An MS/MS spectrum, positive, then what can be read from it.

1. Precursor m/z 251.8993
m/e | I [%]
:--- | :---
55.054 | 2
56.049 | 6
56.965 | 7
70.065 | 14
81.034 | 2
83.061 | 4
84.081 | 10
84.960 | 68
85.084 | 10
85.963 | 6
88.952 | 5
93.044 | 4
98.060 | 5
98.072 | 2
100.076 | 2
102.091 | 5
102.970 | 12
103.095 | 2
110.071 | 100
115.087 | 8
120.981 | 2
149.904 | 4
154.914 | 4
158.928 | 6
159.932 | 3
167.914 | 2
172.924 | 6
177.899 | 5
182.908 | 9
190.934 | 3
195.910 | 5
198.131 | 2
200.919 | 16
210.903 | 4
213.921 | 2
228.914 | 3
No annotation. tR 0.7 min.

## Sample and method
Species: Burkholderia
Instrument: Orbitrap ID-X
Study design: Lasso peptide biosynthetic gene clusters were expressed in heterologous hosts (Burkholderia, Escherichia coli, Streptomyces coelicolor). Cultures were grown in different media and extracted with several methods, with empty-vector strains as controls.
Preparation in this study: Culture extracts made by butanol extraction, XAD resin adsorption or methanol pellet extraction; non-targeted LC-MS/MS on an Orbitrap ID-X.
Medium: 2S4G
Method: Orbitrap ID-X LC-MS/MS
Extract: butanol
Project: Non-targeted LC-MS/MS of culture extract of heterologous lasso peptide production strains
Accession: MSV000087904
